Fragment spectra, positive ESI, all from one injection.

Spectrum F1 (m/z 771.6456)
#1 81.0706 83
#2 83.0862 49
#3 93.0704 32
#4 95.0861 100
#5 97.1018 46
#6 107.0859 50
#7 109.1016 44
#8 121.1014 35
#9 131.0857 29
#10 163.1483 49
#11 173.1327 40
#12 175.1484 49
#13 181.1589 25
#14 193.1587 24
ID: Small ions: 173.1327 C13H17+, 163.1483 C12H19+, 131.0857 C10H11+, 121.1014 C9H13+, 109.1016 C8H13+, 107.0859 C8H11+, 97.1018 C7H13+, 95.0861 C7H11+, 93.0704 C7H9+, 83.0862 C6H11+, 81.0706 C6H9+. Formula: undetermined. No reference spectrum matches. RT 11.5 min.

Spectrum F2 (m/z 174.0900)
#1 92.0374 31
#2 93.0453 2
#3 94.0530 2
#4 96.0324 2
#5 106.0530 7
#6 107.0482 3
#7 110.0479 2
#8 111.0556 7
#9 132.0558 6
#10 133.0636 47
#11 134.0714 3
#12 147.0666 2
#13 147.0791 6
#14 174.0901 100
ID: Precursor loses HCN to 147.0791. Small ions: 147.0666 C7H7N4+, 134.0714 C7H8N3+, 132.0558 C7H6N3+. Formula: undetermined. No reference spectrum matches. RT 11.3 min.

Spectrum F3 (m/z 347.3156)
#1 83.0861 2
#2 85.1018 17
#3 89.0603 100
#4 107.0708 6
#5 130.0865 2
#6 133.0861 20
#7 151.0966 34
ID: [M+H]+ of C20H42O4; probably 2-[2-(2-tetradecoxyethoxy)ethoxy]ethanol, CCCCCCCCCCCCCCOCCOCCOCCO or a near isomer. Confidence 0.72. RT 11.4 min.
Fragment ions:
85.1018 C6H13+
107.0708 C4H11O3+
151.0966 C6H15O4+
Candidates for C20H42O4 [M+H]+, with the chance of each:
2-[2-(2-tetradecoxyethoxy)ethoxy]ethanol, CCCCCCCCCCCCCCOCCOCCOCCO 0.72
something else 0.28

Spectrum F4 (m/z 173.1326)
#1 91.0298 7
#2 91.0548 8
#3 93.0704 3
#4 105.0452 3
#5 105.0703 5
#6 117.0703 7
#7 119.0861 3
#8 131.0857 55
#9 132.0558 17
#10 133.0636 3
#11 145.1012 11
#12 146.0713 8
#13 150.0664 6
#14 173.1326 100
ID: Tentative composition C13H17+. Confidence 0.87. RT 11.4 min.
Fragment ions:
91.0548 C7H7+ (C6H10 lost)
93.0704 C7H9+ (C6H8 lost)
105.0703 C8H9+ (C5H8 lost)
117.0703 C9H9+ (C4H8 lost)
119.0861 C9H11+ (C4H6 lost)
131.0857 C10H11+ (C3H6 lost)
145.1012 C11H13+ (C2H4 lost)
173.1326 C13H17+ precursor

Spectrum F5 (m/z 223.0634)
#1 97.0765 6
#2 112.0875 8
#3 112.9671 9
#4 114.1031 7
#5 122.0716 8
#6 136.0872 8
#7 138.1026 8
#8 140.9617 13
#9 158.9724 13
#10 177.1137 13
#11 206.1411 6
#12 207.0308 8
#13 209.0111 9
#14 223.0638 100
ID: Small ions: 136.0872 C7H10N3+, 122.0716 C6H8N3+, 97.0765 C5H9N2+. Formula: undetermined. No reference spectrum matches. RT 11.2 min.

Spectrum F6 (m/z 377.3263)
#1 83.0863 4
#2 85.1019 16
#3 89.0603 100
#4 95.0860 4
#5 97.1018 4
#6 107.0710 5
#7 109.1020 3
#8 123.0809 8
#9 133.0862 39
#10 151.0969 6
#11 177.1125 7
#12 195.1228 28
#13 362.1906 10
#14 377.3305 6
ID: [M+H]+ of C21H44O5; a weak lead is 2-[2-[2-(2-tridecoxyethoxy)ethoxy]ethoxy]ethanol, CCCCCCCCCCCCCOCCOCCOCCOCCO or something close to it. Class: Organooxygen compounds. Confidence 0.61. RT 11.1 min.
Fragment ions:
85.1019 C6H13+
97.1018 C7H13+
107.0710 C4H11O3+
123.0809 C8H11O+
151.0969 C6H15O4+
195.1228 C8H19O5+
377.3305 C21H45O5+ precursor
Candidates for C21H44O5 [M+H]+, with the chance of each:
2-[2-[2-(2-tridecoxyethoxy)ethoxy]ethoxy]ethanol, CCCCCCCCCCCCCOCCOCCOCCOCCO 0.61
something else 0.39

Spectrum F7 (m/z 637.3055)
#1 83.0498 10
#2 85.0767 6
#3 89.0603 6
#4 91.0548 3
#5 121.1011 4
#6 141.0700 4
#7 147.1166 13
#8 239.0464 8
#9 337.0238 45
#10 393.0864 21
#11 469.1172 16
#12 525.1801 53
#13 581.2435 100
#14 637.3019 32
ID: Tentatively CC(C)(C)c1ccc(OP2(=O)OCC3(CO2)COP(=O)(Oc2ccc(C(C)(C)C)cc2C(C)(C)C)OC3)c(C(C)(C)C)c1 (C33H50O8P2, [M+H]+). RT 11.1 min.

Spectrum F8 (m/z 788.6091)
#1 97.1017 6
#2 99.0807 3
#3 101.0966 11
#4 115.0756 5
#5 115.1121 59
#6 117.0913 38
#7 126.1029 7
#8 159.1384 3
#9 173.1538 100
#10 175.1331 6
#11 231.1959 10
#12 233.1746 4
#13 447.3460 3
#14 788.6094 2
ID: Ion C40H86NO13+, likely [M+NH4]+ of C40H82O13; structure open. Confidence 0.88. RT 11.3 min.
Fragment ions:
97.1017 C7H13+
101.0966 C6H13O+
115.0756 C6H11O2+
115.1121 C7H15O+
117.0913 C6H13O2+
173.1538 C10H21O2+
175.1331 C9H19O3+
231.1959 C13H27O3+
788.6094 C40H86NO13+ precursor
Candidates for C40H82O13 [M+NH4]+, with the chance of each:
CCCCOCC(C)OCC(C)OCC(C)OCC(C)OCC(C)OCC(C)OCC(C)OCC(C)OCC(C)OCC(C)OCC(C)OCC(C)O 0.49
CCCCOC(C)COC(C)COC(C)COC(C)COC(C)COC(C)COC(C)COC(C)COC(C)COC(C)COC(C)COC(C)CO 0.15
something else 0.36

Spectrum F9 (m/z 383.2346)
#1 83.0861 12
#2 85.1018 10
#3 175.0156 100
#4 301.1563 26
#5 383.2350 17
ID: Small ions: 85.1018 C6H13+, 83.0861 C6H11+. Formula: undetermined. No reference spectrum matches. RT 11.1 min.

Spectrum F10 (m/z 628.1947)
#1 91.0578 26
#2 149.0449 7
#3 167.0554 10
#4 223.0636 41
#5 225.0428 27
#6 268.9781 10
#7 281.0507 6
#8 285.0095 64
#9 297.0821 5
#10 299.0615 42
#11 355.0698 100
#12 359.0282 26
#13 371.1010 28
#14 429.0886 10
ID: Likely siloxane background ion. Confidence 0.95. RT 11.5 min.

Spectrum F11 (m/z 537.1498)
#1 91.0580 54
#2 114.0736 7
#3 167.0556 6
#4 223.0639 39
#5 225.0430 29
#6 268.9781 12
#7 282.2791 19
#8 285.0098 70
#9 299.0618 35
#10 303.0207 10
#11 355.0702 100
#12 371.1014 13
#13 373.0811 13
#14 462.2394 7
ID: Likely siloxane background ion. Confidence 0.95. RT 11.2 min.

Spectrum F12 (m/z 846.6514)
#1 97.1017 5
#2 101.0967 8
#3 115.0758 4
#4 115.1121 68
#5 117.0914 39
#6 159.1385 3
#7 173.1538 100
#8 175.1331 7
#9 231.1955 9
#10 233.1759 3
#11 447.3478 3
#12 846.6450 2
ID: Ion C43H92NO14+, likely [M+NH4]+ of C43H88O14; structure open. Class: Organooxygen compounds. Confidence 0.84. RT 11.4 min.
Fragment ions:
97.1017 C7H13+
101.0967 C6H13O+
115.0758 C6H11O2+
115.1121 C7H15O+
117.0914 C6H13O2+
173.1538 C10H21O2+
175.1331 C9H19O3+
231.1955 C13H27O3+
846.6450 C43H92NO14+ precursor
Candidates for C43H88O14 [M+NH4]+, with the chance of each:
CCCCOCC(C)OCC(C)OCC(C)OCC(C)OCC(C)OCC(C)OCC(C)OCC(C)OCC(C)OCC(C)OCC(C)OCC(C)OCC(C)O (in silico) 0.17
CCCCOC(C)COC(C)COC(C)COC(C)COC(C)COC(C)COC(C)COC(C)COC(C)COC(C)COC(C)COC(C)COC(C)CO 0.09
something else 0.74

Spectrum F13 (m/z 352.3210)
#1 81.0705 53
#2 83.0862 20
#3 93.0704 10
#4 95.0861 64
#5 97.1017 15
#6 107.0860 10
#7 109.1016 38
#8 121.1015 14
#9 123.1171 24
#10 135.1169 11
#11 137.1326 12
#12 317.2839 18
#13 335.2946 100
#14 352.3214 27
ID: The ion is C22H42NO2+. Confidence 1.00. RT 11.1 min.
Fragment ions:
81.0705 C6H9+
83.0862 C6H11+
93.0704 C7H9+
95.0861 C7H11+
97.1017 C7H13+
107.0860 C8H11+
109.1016 C8H13+
121.1015 C9H13+
123.1171 C9H15+
135.1169 C10H15+
137.1326 C10H17+
352.3214 C22H42NO2+ precursor

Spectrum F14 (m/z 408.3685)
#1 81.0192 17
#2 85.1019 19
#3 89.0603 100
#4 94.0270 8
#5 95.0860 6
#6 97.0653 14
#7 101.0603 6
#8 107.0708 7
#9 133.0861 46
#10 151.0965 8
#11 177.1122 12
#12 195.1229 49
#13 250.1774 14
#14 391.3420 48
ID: [M+NH4]+ of C22H46O5; a weak lead is 2-[2-[2-(2-tetradecoxyethoxy)ethoxy]ethoxy]ethanol, CCCCCCCCCCCCCCOCCOCCOCCOCCO or something close to it. Confidence 0.65. RT 11.4 min.
Fragment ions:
81.0192 CH5O4+
85.1019 C6H13+
95.0860 C7H11+
97.0653 C6H9O+
101.0603 C5H9O2+
107.0708 C4H11O3+
151.0965 C6H15O4+
195.1229 C8H19O5+
391.3420 C22H47O5+ (NH3 lost)
Candidates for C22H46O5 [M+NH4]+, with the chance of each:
2-[2-[2-(2-tetradecoxyethoxy)ethoxy]ethoxy]ethanol, CCCCCCCCCCCCCCOCCOCCOCCOCCO 0.65
something else 0.35

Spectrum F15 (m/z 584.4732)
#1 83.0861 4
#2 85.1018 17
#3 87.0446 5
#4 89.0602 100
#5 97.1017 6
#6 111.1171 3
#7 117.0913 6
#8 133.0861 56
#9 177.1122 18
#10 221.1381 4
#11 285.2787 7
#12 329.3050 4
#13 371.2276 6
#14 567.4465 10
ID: [M+NH4]+ of C30H62O9; a weak lead is CCCCCCCCCCCCCCOCCOCCOCCOCCOCCOCCOCCOCCO or something close to it. Confidence 0.65. RT 11.3 min.
Fragment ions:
85.1018 C6H13+
87.0446 C4H7O2+
89.0602 C4H9O2+
97.1017 C7H13+
117.0913 C6H13O2+
133.0861 C6H13O3+
177.1122 C8H17O4+
Candidates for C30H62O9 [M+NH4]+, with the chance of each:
CCCCCCCCCCCCCCOCCOCCOCCOCCOCCOCCOCCOCCO 0.65
something else 0.35

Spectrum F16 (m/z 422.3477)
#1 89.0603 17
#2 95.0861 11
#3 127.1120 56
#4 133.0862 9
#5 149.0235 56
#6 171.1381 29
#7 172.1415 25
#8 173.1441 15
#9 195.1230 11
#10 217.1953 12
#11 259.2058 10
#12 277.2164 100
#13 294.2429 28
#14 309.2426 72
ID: The ion is C22H48NO6+. This scan alone may not settle the call. RT 11.1 min.

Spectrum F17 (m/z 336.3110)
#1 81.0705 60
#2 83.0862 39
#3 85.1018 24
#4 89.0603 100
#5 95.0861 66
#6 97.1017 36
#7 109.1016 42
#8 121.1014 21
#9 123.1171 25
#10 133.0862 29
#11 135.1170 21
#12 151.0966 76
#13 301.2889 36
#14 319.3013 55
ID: [M+NH4]+ of C18H38O4; probably Triethylene Glycol Monododecyl Ether, CCCCCCCCCCCCOCCOCCOCCO or a near isomer. Confidence 0.77. RT 11.0 min.
Fragment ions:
81.0705 C6H9+
83.0862 C6H11+
85.1018 C6H13+
95.0861 C7H11+
97.1017 C7H13+
109.1016 C8H13+
121.1014 C9H13+
123.1171 C9H15+
135.1170 C10H15+
151.0966 C6H15O4+
Candidates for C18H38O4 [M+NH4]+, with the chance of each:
Triethylene Glycol Monododecyl Ether, CCCCCCCCCCCCOCCOCCOCCO 0.77
2-[2-[2-(3-methylundecoxy)ethoxy]ethoxy]ethanol, CCCCCCCCC(C)CCOCCOCCOCCO 0.03
something else 0.20

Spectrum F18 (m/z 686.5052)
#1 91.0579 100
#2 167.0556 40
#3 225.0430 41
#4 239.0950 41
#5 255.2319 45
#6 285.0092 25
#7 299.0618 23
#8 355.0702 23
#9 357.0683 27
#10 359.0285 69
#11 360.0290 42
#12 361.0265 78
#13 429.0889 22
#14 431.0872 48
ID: The ion is C34H72NO12+. This scan alone may not settle the call. RT 11.0 min.

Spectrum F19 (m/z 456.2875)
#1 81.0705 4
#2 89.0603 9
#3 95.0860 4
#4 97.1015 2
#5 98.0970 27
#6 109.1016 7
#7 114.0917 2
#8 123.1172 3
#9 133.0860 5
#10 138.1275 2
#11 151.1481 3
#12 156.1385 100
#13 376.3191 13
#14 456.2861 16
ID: Small ions: 156.1385 C9H18NO+, 109.1016 C8H13+, 98.0970 C6H12N+, 89.0603 C4H9O2+. Candidate ion formulas, none certain: C24H43NO5P+ 0.28. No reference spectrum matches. RT 11.2 min.

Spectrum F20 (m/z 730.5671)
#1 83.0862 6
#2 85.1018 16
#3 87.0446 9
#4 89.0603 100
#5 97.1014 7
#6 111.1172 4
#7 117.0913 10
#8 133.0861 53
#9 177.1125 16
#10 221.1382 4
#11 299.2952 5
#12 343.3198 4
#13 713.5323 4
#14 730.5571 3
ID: [M+NH4]+ of C37H76O12; a weak lead is CCCCCCCCCCCCCCCOCCOCCOCCOCCOCCOCCOCCOCCOCCOCCOCCO or something close to it. Confidence 0.52. RT 11.5 min.
Fragment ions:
83.0862 C6H11+
85.1018 C6H13+
87.0446 C4H7O2+
89.0603 C4H9O2+
97.1014 C7H13+
111.1172 C8H15+
117.0913 C6H13O2+
133.0861 C6H13O3+
177.1125 C8H17O4+
221.1382 C10H21O5+
299.2952 C19H39O2+
Candidates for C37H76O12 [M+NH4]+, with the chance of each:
CCCCCCCCCCCCCCCOCCOCCOCCOCCOCCOCCOCCOCCOCCOCCOCCO 0.41
something else 0.59

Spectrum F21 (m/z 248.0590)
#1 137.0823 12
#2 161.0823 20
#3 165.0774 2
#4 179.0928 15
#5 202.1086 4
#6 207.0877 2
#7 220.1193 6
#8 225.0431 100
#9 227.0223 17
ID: Small ions: 161.0823 C8H9N4+. Formula: undetermined. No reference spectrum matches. RT 11.2 min.

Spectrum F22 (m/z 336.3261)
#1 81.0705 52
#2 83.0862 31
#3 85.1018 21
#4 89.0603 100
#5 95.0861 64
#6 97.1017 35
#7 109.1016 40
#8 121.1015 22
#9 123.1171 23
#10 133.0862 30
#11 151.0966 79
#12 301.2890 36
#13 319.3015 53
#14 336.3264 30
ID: Tentative composition C22H42NO+. Confidence 0.87. RT 11.0 min.
Fragment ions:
81.0705 C6H9+
83.0862 C6H11+
85.1018 C6H13+
95.0861 C7H11+
97.1017 C7H13+
109.1016 C8H13+
121.1015 C9H13+
123.1171 C9H15+
301.2890 C22H37+ (H2O + NH3 lost)
319.3015 C22H39O+ (NH3 lost)
336.3264 C22H42NO+ precursor

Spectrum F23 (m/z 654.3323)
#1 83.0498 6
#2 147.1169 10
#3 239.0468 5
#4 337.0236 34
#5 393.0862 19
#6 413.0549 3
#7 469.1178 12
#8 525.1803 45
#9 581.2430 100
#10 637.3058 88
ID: Tentatively CC(C)(C)c1ccc(OP2(=O)OCC3(CO2)COP(=O)(Oc2ccc(C(C)(C)C)cc2C(C)(C)C)OC3)c(C(C)(C)C)c1 (C33H50O8P2, [M+NH4]+). Confidence 0.66. RT 11.1 min.
Fragment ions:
83.0498 C5H7O+
147.1169 C11H15+
239.0468 C11H12O4P+
469.1178 C21H27O8P2+
581.2430 C29H43O8P2+ (C4H11N lost)
637.3058 C33H51O8P2+ (NH3 lost)
Candidates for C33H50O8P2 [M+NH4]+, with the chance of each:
CC(C)(C)c1ccc(OP2(=O)OCC3(CO2)COP(=O)(Oc2ccc(C(C)(C)C)cc2C(C)(C)C)OC3)c(C(C)(C)C)c1 0.66
something else 0.34

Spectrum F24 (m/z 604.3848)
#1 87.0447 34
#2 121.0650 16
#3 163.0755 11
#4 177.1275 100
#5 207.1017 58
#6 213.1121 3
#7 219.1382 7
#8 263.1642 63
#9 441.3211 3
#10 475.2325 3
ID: [M+NH4]+ of C34H50O8, probably Cc1cc(CCC(=O)OCCOCCOCCOC(=O)CCc2cc(C)c(O)c(C(C)(C)C)c2)cc(C(C)(C)C)c1O. Confidence 0.85. RT 11.0 min.
Fragment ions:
87.0447 C4H7O2+
121.0650 C8H9O+
163.0755 C10H11O2+
177.1275 C12H17O+ from *Cc1cc(C)c(O)c(C(C)(C)C)c1
207.1017 C12H15O3+
219.1382 C14H19O2+ from *C(=O)CCc1cc(C)c(O)c(C(C)(C)C)c1
263.1642 C16H23O3+ from *CCOC(=O)CCc1cc(C)c(O)c(C(C)(C)C)c1
Candidates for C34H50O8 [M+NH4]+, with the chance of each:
Cc1cc(CCC(=O)OCCOCCOCCOC(=O)CCc2cc(C)c(O)c(C(C)(C)C)c2)cc(C(C)(C)C)c1O 0.85
something else 0.15

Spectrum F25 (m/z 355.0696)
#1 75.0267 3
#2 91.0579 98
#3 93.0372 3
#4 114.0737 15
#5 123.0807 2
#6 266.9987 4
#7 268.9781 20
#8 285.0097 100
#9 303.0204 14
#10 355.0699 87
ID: Likely siloxane background ion. Confidence 0.95. RT 11.5 min.

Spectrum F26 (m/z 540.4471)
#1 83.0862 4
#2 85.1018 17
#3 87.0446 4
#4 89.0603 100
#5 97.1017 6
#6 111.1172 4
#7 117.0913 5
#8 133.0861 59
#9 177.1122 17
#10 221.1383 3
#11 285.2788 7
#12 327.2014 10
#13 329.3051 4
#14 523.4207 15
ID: [M+NH4]+ of C28H58O8; a weak lead is CCCCCCCCCCCCCCOCCOCCOCCOCCOCCOCCOCCO or something close to it. Confidence 0.53. RT 11.3 min.
Fragment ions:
83.0862 C6H11+
85.1018 C6H13+
97.1017 C7H13+
117.0913 C6H13O2+
285.2788 C18H37O2+
523.4207 C28H59O8+ (NH3 lost)
Candidates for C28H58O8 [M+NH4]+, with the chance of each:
CCCCCCCCCCCCCCOCCOCCOCCOCCOCCOCCOCCO 0.53
something else 0.47

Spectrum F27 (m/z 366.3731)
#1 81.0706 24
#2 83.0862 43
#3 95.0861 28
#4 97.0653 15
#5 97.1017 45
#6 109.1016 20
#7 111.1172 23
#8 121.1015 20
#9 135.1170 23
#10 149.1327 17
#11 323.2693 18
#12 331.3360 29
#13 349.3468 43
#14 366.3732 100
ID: Ion C24H48NO+, likely [M+H]+ of C24H47NO; structure open. Confidence 0.86. RT 11.5 min.
Fragment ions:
81.0706 C6H9+
83.0862 C6H11+
95.0861 C7H11+
97.0653 C6H9O+
97.1017 C7H13+
109.1016 C8H13+
111.1172 C8H15+
121.1015 C9H13+
135.1170 C10H15+
149.1327 C11H17+
349.3468 C24H45O+ (NH3 lost)
366.3732 C24H48NO+ precursor

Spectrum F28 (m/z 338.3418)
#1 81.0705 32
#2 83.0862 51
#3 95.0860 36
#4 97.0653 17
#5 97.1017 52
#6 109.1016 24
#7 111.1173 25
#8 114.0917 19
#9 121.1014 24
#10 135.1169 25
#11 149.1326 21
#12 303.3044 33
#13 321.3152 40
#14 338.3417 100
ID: Ion C22H44NO+, likely [M+H]+ of C22H43NO; structure open. Confidence 0.98. RT 11.3 min.
Fragment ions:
81.0705 C6H9+
83.0862 C6H11+
95.0860 C7H11+
97.0653 C6H9O+
97.1017 C7H13+
109.1016 C8H13+
111.1173 C8H15+
114.0917 C6H12NO+
121.1014 C9H13+
135.1169 C10H15+
149.1326 C11H17+
338.3417 C22H44NO+ precursor

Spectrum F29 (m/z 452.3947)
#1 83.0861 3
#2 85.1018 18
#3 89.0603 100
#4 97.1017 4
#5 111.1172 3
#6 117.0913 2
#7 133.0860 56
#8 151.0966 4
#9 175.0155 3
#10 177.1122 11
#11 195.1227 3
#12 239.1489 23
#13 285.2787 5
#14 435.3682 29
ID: [M+NH4]+ of C24H50O6; probably CCCCCCCCCCCCCCOCCOCCOCCOCCOCCO or a near isomer. Confidence 0.73. RT 11.3 min.
Fragment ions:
85.1018 C6H13+
97.1017 C7H13+
151.0966 C6H15O4+
239.1489 C10H23O6+
Candidates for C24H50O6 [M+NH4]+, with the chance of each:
CCCCCCCCCCCCCCOCCOCCOCCOCCOCCO 0.73
something else 0.27

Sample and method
Mass spectrometer: Q Exactive
Run type: blank
Study: Non-targeted metabolomics of diatom culture extracts
Tags: Diatom, Exometabolome, Environmental Metabolomics
Repository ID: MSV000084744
